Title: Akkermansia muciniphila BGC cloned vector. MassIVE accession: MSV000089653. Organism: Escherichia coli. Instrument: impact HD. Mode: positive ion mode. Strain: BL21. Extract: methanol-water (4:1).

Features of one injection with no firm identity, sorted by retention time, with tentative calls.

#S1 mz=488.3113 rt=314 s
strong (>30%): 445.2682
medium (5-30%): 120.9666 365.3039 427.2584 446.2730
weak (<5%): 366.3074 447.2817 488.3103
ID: Ion formula probably C23H48NNaO6P+. This scan alone may not settle the call.

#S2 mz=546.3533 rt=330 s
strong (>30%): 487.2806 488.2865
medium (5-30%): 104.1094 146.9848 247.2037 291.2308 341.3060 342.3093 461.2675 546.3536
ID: Precursor loses C3H9N to 487.2806. Peaks explained: 487.2806 C23H45NaO7P+, 341.3060 C21H41O3+. A weak lead: LPC 18:0, C26H54NO7P, [M+Na]+. Confidence 0.53.

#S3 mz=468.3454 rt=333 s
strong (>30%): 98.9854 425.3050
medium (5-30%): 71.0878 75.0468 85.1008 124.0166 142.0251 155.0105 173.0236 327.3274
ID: Precursor loses C2H8NO4P to 327.3274. Fragments: 425.3050 C21H46O6P+, 155.0105 C3H8O5P+, 98.9854 H4O4P+. A weak lead: LPE O-18:0, C23H50NO6P, [M+H]+. Confidence 0.51.

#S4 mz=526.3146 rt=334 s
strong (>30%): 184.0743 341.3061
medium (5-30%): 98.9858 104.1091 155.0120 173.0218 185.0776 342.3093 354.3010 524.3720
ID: A weak lead: LPS 18:0, C24H48NO9P, [M+H]+. Confidence 0.58.

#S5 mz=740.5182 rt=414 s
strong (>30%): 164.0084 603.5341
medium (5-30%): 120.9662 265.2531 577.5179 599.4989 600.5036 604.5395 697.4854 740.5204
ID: Precursor loses C2H8NO4P to 599.4989. Probably PE 34:1, C39H76NO8P, as [M+Na]+. This ion alone may not settle the call. Confidence 0.86.

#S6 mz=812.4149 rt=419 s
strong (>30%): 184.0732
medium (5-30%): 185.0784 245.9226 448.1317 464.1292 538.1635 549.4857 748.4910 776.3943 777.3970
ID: Precursor loses 2 H2O to 776.3943.

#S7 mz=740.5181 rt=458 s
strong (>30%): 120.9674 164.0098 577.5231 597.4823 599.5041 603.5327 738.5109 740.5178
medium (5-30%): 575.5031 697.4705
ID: Probably PE 34:1, C39H76NO8P, as [M+Na]+. This ion alone may not settle the call. Confidence 0.79.
